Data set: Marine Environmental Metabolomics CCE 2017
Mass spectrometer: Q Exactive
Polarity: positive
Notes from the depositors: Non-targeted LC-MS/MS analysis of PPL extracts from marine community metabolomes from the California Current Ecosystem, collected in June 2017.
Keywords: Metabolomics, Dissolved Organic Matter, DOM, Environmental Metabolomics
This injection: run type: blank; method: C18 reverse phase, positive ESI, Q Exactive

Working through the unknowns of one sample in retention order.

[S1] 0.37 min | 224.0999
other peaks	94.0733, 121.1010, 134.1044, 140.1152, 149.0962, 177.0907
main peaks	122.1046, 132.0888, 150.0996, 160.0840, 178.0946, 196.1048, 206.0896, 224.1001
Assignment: Losses from the precursor: H2O to 206.0896, CO to 196.1048, CH2O2 to 178.0946, C2H2O3 to 150.0996. The ion is C12H15O4+. What was isolated is the M+1 isotope of that ion.

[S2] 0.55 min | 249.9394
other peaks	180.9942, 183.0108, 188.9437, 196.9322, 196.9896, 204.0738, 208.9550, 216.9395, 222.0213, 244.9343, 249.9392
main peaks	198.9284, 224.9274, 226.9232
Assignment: Reads as inorganic or metal-containing ion.

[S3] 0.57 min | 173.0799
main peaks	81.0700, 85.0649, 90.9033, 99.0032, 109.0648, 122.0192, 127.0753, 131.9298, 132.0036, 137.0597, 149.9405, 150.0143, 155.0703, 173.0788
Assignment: Losses from the precursor: H2O to 155.0703, 2 H2O to 137.0597, CH2O2 to 127.0753, CH2O2 + H2O to 109.0648. The ion is C8H13O4+. Some main peaks are unassigned, so the spectrum may be mixed.

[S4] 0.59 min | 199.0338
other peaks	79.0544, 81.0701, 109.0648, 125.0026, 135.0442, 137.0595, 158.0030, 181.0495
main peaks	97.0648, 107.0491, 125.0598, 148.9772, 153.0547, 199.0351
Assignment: Unassigned.

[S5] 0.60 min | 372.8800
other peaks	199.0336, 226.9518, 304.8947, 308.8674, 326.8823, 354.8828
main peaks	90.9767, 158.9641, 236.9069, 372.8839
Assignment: Reads as inorganic or metal-containing ion.

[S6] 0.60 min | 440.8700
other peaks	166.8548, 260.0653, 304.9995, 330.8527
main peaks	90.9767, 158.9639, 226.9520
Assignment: Reads as inorganic or metal-containing ion.

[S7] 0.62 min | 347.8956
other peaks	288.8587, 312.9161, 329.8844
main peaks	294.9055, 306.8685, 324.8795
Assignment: Reads as inorganic or metal-containing ion.

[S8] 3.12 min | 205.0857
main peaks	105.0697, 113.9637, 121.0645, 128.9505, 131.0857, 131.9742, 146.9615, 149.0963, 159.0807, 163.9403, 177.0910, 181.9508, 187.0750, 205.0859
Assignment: Losses from the precursor: H2O to 187.0750, CO to 177.0910, CH2O2 to 159.0807, C2H2O3 to 131.0857. The ion is C12H13O3+.

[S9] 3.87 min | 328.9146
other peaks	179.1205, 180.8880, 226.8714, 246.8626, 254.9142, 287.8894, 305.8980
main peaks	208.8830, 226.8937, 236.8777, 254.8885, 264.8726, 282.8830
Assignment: Reads as inorganic or metal-containing ion.

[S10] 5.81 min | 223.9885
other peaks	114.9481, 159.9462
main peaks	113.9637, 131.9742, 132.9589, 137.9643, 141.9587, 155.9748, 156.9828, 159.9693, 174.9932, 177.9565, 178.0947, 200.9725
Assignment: Reads as inorganic or metal-containing ion.

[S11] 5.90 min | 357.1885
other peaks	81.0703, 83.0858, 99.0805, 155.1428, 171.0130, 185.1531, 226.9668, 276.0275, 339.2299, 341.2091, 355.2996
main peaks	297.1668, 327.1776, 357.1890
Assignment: Losses from the precursor: CH2O to 327.1776, C2H4O2 to 297.1668. Best ion formula, uncertain: C16H30NaO7+.

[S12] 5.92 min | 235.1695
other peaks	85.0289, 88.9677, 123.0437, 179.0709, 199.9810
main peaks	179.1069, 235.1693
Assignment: Losses from the precursor: C4H8 to 179.1069. Likely formula C15H22O2 ([M+H]+, ion C15H23O2+).
Possible structures for C15H22O2 [M+H]+ (probability): butyl 4-tert-butylbenzoate, CCCCOC(=O)c1ccc(C(C)(C)C)cc1 0.19; butyl 4-(2-methylpropyl)benzoate, CCCCOC(=O)c1ccc(CC(C)C)cc1 0.04; butyl 4-butylbenzoate, CCCCOC(=O)c1ccc(CCCC)cc1 0.04; not listed 0.73

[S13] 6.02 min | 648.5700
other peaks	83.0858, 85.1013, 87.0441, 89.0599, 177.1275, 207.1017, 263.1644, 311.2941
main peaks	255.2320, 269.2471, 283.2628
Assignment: Formula candidates: C37H79NO5P+ (score 0.11, explains 100%).

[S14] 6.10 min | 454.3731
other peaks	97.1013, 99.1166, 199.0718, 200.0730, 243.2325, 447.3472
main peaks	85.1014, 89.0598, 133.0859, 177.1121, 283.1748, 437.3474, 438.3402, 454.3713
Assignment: Losses from the precursor: NH3 to 437.3474. The ion is C23H52NO7+. Likely class: Organooxygen compounds.

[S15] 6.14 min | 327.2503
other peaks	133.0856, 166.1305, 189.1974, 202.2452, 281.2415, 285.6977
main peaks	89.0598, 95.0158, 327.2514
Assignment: The ion is C17H36NaO4+. This ion alone may not settle the call.
